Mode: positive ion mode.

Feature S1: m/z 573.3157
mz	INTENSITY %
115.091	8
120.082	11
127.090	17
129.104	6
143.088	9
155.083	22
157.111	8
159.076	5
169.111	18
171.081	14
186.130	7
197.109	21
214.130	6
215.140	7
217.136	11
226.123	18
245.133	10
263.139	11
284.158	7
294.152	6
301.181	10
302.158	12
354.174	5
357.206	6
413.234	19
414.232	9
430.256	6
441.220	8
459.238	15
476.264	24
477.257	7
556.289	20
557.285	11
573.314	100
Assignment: Ion C27H41N8O6+, likely [M+H]+ of C27H40N8O6; structure open. Observed at 2.8 min.
Annotated peaks: 120.082 = C8H10N+; 129.104 = C6H13N2O+; 143.088 = C11H11+; 155.083 = C7H11N2O2+; 171.081 = C12H11O+; 186.130 = C13H16N+; 197.109 = C13H13N2+; 214.130 = C8H16N5O2+; 217.136 = C13H17N2O+; 226.123 = C15H16NO+; 284.158 = C8H22N5O6+; 354.174 = C21H24NO4+; 459.238 = C22H31N6O5+; 476.264 = C22H34N7O5+ loss of C5H7NO; 477.257 = C21H33N8O5+ loss of C6H8O; 556.289 = C27H38N7O6+ loss of NH3; 557.285 = C26H37N8O6+ loss of CH4; 573.314 = precursor
Possible structures for C27H40N8O6 [M+H]+ (probability): NC(N)=NCCCC(N)C(=O)NCC(=O)N1CCCC1C(=O)NC(Cc1ccccc1)C(=O)N1CCCC1C(=O)O, p=0.26; other, p=0.74

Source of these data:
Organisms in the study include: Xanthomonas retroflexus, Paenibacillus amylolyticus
MS platform: microTOF LC
Study design: Two co-isolated soil bacteria, Xanthomonas retroflexus and Paenibacillus amylolyticus, were spotted on agar alone or side by side. Agar plugs across the colonies and the interaction zone were extracted and analysed by LC-MS/MS metabolomics at 24 and 48 hours to see how the interaction changes the local chemistry.
Time: 24 h
Medium: 50% tryptic soy agar
Extract: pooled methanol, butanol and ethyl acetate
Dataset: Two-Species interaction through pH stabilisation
